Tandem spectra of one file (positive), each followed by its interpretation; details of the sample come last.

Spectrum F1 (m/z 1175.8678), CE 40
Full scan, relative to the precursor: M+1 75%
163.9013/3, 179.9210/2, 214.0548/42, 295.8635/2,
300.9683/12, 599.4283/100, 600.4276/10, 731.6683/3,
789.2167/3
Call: Best ion formula, uncertain: C70H120NaO12+. This ion alone may not settle the call. Some main peaks are unassigned, so the spectrum may be mixed. It comes off at 611 s.

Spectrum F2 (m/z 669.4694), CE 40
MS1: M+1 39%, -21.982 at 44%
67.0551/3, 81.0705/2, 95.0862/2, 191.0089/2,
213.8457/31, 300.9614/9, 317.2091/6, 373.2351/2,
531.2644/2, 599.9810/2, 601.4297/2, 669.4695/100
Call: Best ion formula, uncertain: C39H66NaO7+. The call may need more than this one scan. It comes off at 611 s.

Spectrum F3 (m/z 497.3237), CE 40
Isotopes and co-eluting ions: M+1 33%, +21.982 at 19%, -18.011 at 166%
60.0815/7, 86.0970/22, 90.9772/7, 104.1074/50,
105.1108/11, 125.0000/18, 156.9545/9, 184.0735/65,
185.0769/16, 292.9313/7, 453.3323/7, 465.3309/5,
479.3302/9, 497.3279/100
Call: Fragments with one fitting formula: 104.1074 C5H14NO+, 86.0970 C5H12N+, 60.0815 C3H10N+. It comes off at 611 s.

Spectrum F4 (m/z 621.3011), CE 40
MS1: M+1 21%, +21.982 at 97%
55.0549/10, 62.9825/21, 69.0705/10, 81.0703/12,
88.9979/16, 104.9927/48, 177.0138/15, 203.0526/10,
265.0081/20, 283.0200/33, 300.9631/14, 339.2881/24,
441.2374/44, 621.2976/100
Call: Mass differences fit C6H12O6 to 441.2374. Fragments with one fitting formula: 81.0703 C6H9+, 69.0705 C5H9+, 55.0549 C4H7+. It comes off at 611 s.

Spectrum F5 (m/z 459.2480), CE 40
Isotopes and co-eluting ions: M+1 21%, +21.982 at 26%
57.0707/4 C4H9+, 69.0706/3 C5H9+, 83.0861/3 C6H11+, 90.9770/3,
95.0862/4 C7H11+, 120.9666/5, 146.9820/7 C2H5NaO4P+, 195.0037/3 C3H9NaO6P+,
300.9612/3, 313.2748/3 C19H37O3+, 330.2754/3, 339.2894/7 C19H40NaO3+,
441.2378/3 C21H39NaO6P+ (loss of H2O), 459.2483/100 C21H41NaO7P+ precursor
Call: Likely the lipid LPA 18:1 (C21H41O7P, [M+Na]+). (p = 0.79). It comes off at 612 s.

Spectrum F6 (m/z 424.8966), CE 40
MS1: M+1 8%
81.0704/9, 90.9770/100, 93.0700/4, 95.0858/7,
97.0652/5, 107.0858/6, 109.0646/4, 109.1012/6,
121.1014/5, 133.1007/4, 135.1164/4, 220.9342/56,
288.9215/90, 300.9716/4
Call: Fragments with one fitting formula: 109.1012 C8H13+, 107.0858 C8H11+, 95.0858 C7H11+, 81.0704 C6H9+. It comes off at 612 s.

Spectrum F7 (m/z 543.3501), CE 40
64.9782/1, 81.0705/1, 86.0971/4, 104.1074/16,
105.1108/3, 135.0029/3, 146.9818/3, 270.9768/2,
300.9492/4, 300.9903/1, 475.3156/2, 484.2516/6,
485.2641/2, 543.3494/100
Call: Fragments with one fitting formula: 104.1074 C5H14NO+, 86.0971 C5H12N+, 81.0705 C6H9+. It comes off at 612 s.

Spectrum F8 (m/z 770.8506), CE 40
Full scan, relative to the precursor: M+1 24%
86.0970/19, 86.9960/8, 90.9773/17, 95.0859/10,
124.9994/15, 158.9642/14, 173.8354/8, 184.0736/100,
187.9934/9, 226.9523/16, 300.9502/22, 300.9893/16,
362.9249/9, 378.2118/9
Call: Fragments with one fitting formula: 95.0859 C7H11+, 86.0970 C5H12N+. It comes off at 612 s.

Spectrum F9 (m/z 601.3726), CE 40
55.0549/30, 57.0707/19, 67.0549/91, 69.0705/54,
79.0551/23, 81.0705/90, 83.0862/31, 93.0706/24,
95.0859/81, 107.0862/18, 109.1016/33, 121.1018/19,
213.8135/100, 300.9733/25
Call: Fragments with one fitting formula: 121.1018 C9H13+, 109.1016 C8H13+, 107.0862 C8H11+, 95.0859 C7H11+, 93.0706 C7H9+, 83.0862 C6H11+, 81.0705 C6H9+, 79.0551 C6H7+, 69.0705 C5H9+, 67.0549 C5H7+, 57.0707 C4H9+, 55.0549 C4H7+. The spectrum may be mixed. It comes off at 612 s.

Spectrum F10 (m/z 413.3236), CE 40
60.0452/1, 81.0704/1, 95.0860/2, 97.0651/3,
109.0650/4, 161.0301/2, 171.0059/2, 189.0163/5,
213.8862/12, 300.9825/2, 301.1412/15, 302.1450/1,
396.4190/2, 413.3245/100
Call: Fragments with one fitting formula: 109.0650 C7H9O+, 97.0651 C6H9O+, 95.0860 C7H11+, 81.0704 C6H9+, 60.0452 C2H6NO+. The spectrum may be mixed. It comes off at 612 s.

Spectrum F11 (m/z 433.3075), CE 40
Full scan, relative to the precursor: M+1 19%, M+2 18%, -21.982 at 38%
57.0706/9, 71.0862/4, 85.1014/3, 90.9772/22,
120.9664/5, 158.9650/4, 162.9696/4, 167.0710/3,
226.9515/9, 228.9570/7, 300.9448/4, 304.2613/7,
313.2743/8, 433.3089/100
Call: Fragments with one fitting formula: 85.1014 C6H13+, 71.0862 C5H11+, 57.0706 C4H9+. It comes off at 613 s.

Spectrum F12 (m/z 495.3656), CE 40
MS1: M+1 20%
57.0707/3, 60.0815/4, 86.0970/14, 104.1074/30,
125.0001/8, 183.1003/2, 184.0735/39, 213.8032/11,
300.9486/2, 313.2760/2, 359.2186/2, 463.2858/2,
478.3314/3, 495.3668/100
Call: Fragments with one fitting formula: 104.1074 C5H14NO+, 86.0970 C5H12N+, 60.0815 C3H10N+, 57.0707 C4H9+. Ranked ion formulas (unconfirmed): C23H52N4O5P+ (score 0.26, explains 66%). It comes off at 613 s.

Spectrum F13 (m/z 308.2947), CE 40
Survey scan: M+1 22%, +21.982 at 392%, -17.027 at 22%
55.0550/27 C4H7+, 57.0707/12 C4H9+, 67.0549/20 C5H7+, 69.0706/38 C5H9+,
81.0705/38 C6H9+, 83.0861/29 C6H11+, 95.0860/35 C7H11+, 97.1018/20 C7H13+,
109.1016/24 C8H13+, 121.1014/11 C9H13+, 123.1171/12 C9H15+, 273.2578/22 C20H33+ (loss of H2O + NH3),
291.2685/56 C20H35O+ (loss of NH3), 308.2950/100 C20H38NO+ precursor
Call: Ion C20H38NO+, likely [M+H]+ of C20H37NO; structure open. (p = 0.75). It comes off at 614 s.

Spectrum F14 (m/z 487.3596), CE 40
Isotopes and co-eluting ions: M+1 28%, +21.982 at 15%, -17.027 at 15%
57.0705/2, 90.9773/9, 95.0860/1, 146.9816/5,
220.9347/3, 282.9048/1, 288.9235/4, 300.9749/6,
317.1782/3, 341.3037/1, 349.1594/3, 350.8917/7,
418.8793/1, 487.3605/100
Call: Mass differences fit C6H10O4 to 341.3037. Fragments with one fitting formula: 95.0860 C7H11+, 57.0705 C4H9+. It comes off at 614 s.

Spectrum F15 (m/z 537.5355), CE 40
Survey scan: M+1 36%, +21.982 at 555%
57.0707/3, 281.2952/28 C18H37N2+, 282.2789/100 C18H36NO+, 283.2828/4,
299.3059/24 C18H39N2O+, 300.9589/2, 537.5358/15 C34H69N2O2+ precursor
Call: [M+H]+ of C34H68N2O2; a weak lead is N-[2-(hexadecanoylamino)ethyl]hexadecanamide, CCCCCCCCCCCCCCCC(=O)NCCNC(=O)CCCCCCCCCCCCCCC or something close to it. (p = 0.68). It comes off at 615 s.
Ranked candidates for C34H68N2O2 [M+H]+: 68% N-[2-(hexadecanoylamino)ethyl]hexadecanamide, CCCCCCCCCCCCCCCC(=O)NCCNC(=O)CCCCCCCCCCCCCCC; 32% something else

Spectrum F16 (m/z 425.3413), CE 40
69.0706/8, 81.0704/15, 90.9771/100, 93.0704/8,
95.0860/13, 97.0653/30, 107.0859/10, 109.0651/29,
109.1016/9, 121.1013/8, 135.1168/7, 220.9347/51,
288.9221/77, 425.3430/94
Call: Best ion formula, uncertain: C29H45O2+. This scan alone may not settle the call. Some main peaks are unassigned, so the spectrum may be mixed. The spectrum may be mixed. It comes off at 615 s.

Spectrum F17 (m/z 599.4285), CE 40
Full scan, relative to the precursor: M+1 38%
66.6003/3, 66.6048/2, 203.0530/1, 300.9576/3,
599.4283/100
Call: Best ion formula, uncertain: C35H60NaO6+. It comes off at 615 s.

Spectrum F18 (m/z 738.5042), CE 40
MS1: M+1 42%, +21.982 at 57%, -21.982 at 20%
57.0707/18 C4H9+, 71.0862/10 C5H11+, 81.0704/8 C6H9+, 95.0860/10 C7H11+,
120.9663/72, 213.8353/8, 213.8610/25, 300.9651/9,
306.2790/25, 313.2742/31 C19H37O3+, 328.2625/8 C20H35NNaO+, 426.2378/100 C20H38NNaO5P+,
433.2329/84 C19H39NaO7P+, 738.4979/17 C39H74NNaO8P+ precursor
Call: Ion C39H74NNaO8P+, likely [M+Na]+ of C39H74NO8P; structure open. Class: Glycerophospholipids. (p = 0.78). It comes off at 615 s.
Ranked candidates for C39H74NO8P [M+Na]+: 29% LNAPE 16:0/N-18:2, CCCCCC=CCC=CCCCCCCCC(=O)NCCOP(=O)(O)OCC(O)COC(=O)CCCCCCCCCCCCCCC; 71% something else

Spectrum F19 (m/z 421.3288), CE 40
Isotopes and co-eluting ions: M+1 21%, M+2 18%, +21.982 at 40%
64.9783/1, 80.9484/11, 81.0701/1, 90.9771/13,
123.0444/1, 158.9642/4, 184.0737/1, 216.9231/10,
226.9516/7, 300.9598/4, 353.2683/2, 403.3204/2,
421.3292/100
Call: Mass differences fit H2O to 403.3204, C5H8 to 353.2683. Fragments with one fitting formula: 123.0444 C7H7O2+, 81.0701 C6H9+. It comes off at 615 s.

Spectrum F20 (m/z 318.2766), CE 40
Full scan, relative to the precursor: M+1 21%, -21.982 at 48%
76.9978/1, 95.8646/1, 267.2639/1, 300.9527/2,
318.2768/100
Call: The ion is C19H37NNaO+. This ion alone may not settle the call. It comes off at 616 s.

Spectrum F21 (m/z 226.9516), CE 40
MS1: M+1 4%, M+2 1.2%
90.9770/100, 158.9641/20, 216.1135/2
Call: Probably not a sample metabolite as such: salt cluster ion, C3HO4F3Na3+. This scan alone may not settle the call. (p = 0.95). It comes off at 616 s.

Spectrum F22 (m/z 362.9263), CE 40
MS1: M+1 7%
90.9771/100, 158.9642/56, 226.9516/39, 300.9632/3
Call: Reads as inorganic or metal-containing ion. (p = 0.80). It comes off at 617 s.

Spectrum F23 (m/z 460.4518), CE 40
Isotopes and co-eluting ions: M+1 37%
62.9823/1, 90.9769/2, 123.0681/8 C7H9NO+•, 136.0757/7 C8H10NO+,
137.0840/1, 150.0911/1 C9H12NO+, 198.9571/1, 206.1536/1 C13H20NO+,
300.9488/1, 324.8942/1, 325.2115/6, 327.2220/1,
429.0875/1, 460.4513/100 C31H58NO+ precursor
Call: Best ion formula, uncertain: C31H58NO+. (p = 0.51). It comes off at 617 s.

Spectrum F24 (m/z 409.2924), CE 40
67.0549/3 C5H7+, 69.0706/4 C5H9+, 81.0191/4 CH5O4+, 81.0706/9 C6H9+,
83.0860/4 C6H11+, 90.9771/24, 95.0860/6 C7H11+, 107.0858/3 C8H11+,
151.0754/3 C9H11O2+, 158.9642/5, 226.9521/5, 251.1805/4,
272.9434/8, 409.2946/100 C22H42NaO5+ precursor
Call: Best ion formula, uncertain: C22H42NaO5+. This ion alone may not settle the call. (p = 0.73) The spectrum may be mixed. It comes off at 617 s.

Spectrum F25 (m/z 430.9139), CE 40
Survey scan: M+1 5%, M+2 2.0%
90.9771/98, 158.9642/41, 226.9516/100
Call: Reads as inorganic or metal-containing ion. (p = 0.80). It comes off at 617 s.

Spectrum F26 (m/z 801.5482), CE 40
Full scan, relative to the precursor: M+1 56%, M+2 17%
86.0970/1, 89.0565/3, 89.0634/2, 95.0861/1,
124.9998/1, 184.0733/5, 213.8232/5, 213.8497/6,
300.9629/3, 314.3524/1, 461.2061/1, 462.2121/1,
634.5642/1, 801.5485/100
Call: Fragments with one fitting formula: 95.0861 C7H11+, 86.0970 C5H12N+. It comes off at 618 s.

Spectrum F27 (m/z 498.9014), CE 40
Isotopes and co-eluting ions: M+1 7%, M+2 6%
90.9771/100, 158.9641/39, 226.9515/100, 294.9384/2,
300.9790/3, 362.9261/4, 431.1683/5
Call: Probably not a sample metabolite as such: salt cluster ion, C7H3O10F6Na6+. (p = 0.96). It comes off at 618 s.

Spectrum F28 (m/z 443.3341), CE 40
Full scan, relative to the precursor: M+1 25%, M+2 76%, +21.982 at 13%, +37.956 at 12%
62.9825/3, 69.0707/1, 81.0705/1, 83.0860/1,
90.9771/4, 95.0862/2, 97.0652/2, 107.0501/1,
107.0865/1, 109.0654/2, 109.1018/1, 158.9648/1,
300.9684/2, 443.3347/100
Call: Best ion formula, uncertain: C29H45O3+. The selected precursor is its M+2 isotope peak. (p = 0.60). It comes off at 618 s.

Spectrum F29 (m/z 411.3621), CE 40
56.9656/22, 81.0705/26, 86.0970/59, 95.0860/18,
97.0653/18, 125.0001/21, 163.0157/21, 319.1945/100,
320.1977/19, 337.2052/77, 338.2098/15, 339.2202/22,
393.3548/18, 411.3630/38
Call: Fragments with one fitting formula: 97.0653 C6H9O+, 95.0860 C7H11+, 86.0970 C5H12N+, 81.0705 C6H9+. The spectrum may be mixed. It comes off at 618 s.

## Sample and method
Sample origin: Triticum aestivum
Mass spectrometer: Thermo Q Exactive HF-X Orbitrap
Strain: Zhengmai 7698
Method: positive polarity, C18
Material: grain
Extract: 80% methanol
Run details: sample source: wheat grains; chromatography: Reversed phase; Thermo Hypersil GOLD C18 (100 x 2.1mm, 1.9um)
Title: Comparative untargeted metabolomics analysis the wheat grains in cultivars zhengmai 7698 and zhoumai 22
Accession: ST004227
